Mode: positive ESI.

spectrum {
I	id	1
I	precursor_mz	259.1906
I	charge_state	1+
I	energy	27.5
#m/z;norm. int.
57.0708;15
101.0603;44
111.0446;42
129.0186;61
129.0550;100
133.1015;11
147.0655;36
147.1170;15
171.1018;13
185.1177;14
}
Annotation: C14H27O4+; most likely C14H26O4 as [M+H]+. No structure assigned. Class: Fatty Acyls. Confidence 0.97. It comes off at 1365 s.
Structure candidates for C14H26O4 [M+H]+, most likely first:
- Diisobutyl adipate, CC(C)COC(=O)CCCCC(=O)OCC(C)C: 30%
- dibutyladipate, CCCCOC(=O)CCCCC(=O)OCCCC: 21%
- something else: 49%
Assigned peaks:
- 57.0708 = C4H9+
- 101.0603 = C5H9O2+
- 111.0446 = C6H7O2+
- 129.0550 = C6H9O3+
- 133.1015 = C10H13+
- 147.0655 = C6H11O4+
- 147.1170 = C11H15+
- 171.1018 = C9H15O3+ (loss of C5H12O)
- 185.1177 = C10H17O3+ (loss of C4H10O)

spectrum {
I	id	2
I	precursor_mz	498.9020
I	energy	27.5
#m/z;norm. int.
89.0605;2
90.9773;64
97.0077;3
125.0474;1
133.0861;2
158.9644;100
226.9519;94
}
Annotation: Probably not a sample metabolite as such: salt cluster ion, C7H3O10F6Na6+. Confidence 0.96. It comes off at 1367 s.

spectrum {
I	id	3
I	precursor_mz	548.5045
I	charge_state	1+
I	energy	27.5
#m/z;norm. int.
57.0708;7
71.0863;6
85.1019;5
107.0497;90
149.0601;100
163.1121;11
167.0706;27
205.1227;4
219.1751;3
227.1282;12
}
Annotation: Likely Irganox 1076, CCCCCCCCCCCCCCCCCCOC(=O)CCc1cc(C(C)(C)C)c(O)c(C(C)(C)C)c1 or a close isomer (C35H62O3, [M+NH4]+). Class: Fatty Acyls. Confidence 0.83. It comes off at 1366 s.
Structure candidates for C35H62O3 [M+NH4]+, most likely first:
- Irganox 1076, CCCCCCCCCCCCCCCCCCOC(=O)CCc1cc(C(C)(C)C)c(O)c(C(C)(C)C)c1: 83%
- something else: 17%
Assigned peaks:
- 57.0708 = C4H9+
- 71.0863 = C5H11+
- 85.1019 = C6H13+
- 107.0497 = C7H7O+
- 149.0601 = C9H9O2+
- 163.1121 = C11H15O+
- 167.0706 = C9H11O3+
- 205.1227 = C13H17O2+

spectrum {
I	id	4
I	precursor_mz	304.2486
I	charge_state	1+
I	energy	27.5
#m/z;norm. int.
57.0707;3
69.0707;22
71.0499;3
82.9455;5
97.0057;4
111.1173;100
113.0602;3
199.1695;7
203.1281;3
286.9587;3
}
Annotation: Likely 2,2,4-Trimethyl-1,3-pentadienol diisobutyrate, CC(C)C(=O)OCC(C)(C)C(OC(=O)C(C)C)C(C)C (C16H30O4, [M+NH4]+). Confidence 0.87. It comes off at 1360 s.
Structure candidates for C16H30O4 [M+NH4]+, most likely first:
- 2,2,4-Trimethyl-1,3-pentadienol diisobutyrate, CC(C)C(=O)OCC(C)(C)C(OC(=O)C(C)C)C(C)C: 87%
- (3-butanoyloxy-2,2,4-trimethylpentyl) butanoate, CCCC(=O)OCC(C)(C)C(OC(=O)CCC)C(C)C: 4%
- something else: 9%
Assigned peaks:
- 69.0707 = C5H9+
- 111.1173 = C8H15+
- 199.1695 = C12H23O2+

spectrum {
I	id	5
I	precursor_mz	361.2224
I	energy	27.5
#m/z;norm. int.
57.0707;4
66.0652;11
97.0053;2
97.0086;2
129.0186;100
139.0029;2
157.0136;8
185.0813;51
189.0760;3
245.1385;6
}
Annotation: Likely Tributyl citrate, CCCCOC(=O)CC(O)(CC(=O)OCCCC)C(=O)OCCCC (C18H32O7, [M+H]+). Confidence 0.82. It comes off at 1365 s.
Structure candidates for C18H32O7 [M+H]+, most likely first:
- Tributyl citrate, CCCCOC(=O)CC(O)(CC(=O)OCCCC)C(=O)OCCCC: 82%
- tris(2-methylpropyl) 2-hydroxypropane-1,2,3-tricarboxylate, CC(C)COC(=O)CC(O)(CC(=O)OCC(C)C)C(=O)OCC(C)C: 5%
- something else: 13%
Assigned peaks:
- 129.0186 = C5H5O4+
- 157.0136 = C6H5O5+
- 185.0813 = C9H13O4+
- 245.1385 = C12H21O5+

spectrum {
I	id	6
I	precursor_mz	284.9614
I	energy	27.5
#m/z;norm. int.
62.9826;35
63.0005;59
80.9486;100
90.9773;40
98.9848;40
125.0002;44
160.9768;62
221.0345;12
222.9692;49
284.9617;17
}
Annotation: Tris(2-chloroethyl) phosphate, O=P(OCCCl)(OCCCl)OCCCl; C6H12Cl3O4P, [M+H]+. No standard was run. The spectrum may be mixed. It comes off at 1362 s.

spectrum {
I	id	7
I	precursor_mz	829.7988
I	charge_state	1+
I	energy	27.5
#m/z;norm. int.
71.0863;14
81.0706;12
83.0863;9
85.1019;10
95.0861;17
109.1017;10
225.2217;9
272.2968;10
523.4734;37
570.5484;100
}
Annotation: Fragments with one fitting formula: 109.1017 C8H13+, 95.0861 C7H11+, 85.1019 C6H13+. It comes off at 1363 s.

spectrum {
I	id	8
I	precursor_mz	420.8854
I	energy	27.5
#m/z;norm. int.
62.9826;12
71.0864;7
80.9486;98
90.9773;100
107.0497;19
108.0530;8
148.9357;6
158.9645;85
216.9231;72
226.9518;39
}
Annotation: Reads as inorganic or metal-containing ion. Confidence 0.80. It comes off at 1368 s.

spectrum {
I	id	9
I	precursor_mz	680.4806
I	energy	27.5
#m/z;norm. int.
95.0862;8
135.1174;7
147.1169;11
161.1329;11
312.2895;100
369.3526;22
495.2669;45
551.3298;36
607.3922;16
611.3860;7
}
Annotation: Tentative composition C42H67NO4P+. Confidence 0.54. The spectrum may be mixed. It comes off at 1366 s.
Assigned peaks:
- 95.0862 = C7H11+
- 135.1174 = C10H15+
- 147.1169 = C11H15+
- 161.1329 = C12H17+
- 369.3526 = C27H45+
- 495.2669 = C30H40O4P+
- 551.3298 = C34H48O4P+
- 607.3922 = C38H56O4P+ (loss of C4H11N)

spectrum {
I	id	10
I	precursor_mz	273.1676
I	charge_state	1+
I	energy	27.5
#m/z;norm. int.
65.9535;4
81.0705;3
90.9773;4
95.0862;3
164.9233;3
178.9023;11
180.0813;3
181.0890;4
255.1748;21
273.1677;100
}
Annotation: The ion is C12H26NaO5+. Another ion of the same compound would help confirm this. The spectrum may be mixed. It comes off at 1365 s.

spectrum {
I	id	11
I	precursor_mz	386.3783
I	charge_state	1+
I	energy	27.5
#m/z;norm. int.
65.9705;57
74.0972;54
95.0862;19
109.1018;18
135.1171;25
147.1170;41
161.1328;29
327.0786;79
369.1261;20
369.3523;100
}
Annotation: Tentative composition C27H48N+. Confidence 0.67. It comes off at 1364 s.
Structure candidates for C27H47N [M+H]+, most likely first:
- CC(C)CCCC(C)C1CCC2C3CC=C4CC(N)CCC4(C)C3CCC12C: 36%
- something else: 64%
Assigned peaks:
- 74.0972 = C4H12N+
- 95.0862 = C7H11+
- 109.1018 = C8H13+
- 135.1171 = C10H15+
- 147.1170 = C11H15+
- 161.1328 = C12H17+
- 369.3523 = C27H45+ (loss of NH3)

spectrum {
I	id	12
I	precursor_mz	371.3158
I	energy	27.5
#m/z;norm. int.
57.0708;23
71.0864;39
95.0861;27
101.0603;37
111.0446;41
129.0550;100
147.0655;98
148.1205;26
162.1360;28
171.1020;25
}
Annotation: Likely Di(2-ethylhexyl) adipate, CCCCC(CC)COC(=O)CCCCC(=O)OCC(CC)CCCC or a close isomer (C22H42O4, [M+H]+). Confidence 0.81. The spectrum may be mixed. It comes off at 1367 s.
Structure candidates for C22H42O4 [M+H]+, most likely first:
- Di(2-ethylhexyl) adipate, CCCCC(CC)COC(=O)CCCCC(=O)OCC(CC)CCCC: 46%
- Dioctyl adipate, CCCCCCCCOC(=O)CCCCC(=O)OCCCCCCCC: 6%
- something else: 48%
Assigned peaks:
- 57.0708 = C4H9+
- 71.0864 = C5H11+
- 95.0861 = C7H11+
- 101.0603 = C5H9O2+
- 111.0446 = C6H7O2+
- 129.0550 = C6H9O3+
- 147.0655 = C6H11O4+
- 171.1020 = C9H15O3+

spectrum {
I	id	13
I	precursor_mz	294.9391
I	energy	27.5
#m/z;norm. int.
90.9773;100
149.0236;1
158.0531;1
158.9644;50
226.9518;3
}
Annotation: Reads as inorganic or metal-containing ion. Confidence 0.80. It comes off at 1362 s.

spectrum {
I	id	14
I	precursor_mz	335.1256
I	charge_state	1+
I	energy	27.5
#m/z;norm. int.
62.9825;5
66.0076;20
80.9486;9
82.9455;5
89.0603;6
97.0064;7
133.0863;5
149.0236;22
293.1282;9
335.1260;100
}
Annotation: Likely Benzyl butyl phthalate, CCCCOC(=O)c1ccccc1C(=O)OCc1ccccc1 or a close isomer (C19H20O4, [M+Na]+). Another ion of the same compound would help confirm this. Confidence 0.77. It comes off at 1367 s.
Assigned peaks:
- 149.0236 = C8H5O3+
- 335.1260 = precursor

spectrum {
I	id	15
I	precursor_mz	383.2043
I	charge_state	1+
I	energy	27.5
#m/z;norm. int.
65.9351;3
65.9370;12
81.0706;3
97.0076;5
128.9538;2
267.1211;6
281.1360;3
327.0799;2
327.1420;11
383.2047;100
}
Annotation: The ion is C18H32NaO7+. It comes off at 1364 s.

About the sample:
Organism: Homo sapiens
Acquired on: Thermo Q Exactive Orbitrap
Preparation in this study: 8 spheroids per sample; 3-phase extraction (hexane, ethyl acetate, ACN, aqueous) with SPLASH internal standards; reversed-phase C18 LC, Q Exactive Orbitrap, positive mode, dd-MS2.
This injection: strain: TERT-hWA; method: hexane phase; reversed phase C18; positive mode; material: Adipocyte spheroids; extract: hexane phase; treatment: adipogenic differentiation cocktail; time: day 0
Data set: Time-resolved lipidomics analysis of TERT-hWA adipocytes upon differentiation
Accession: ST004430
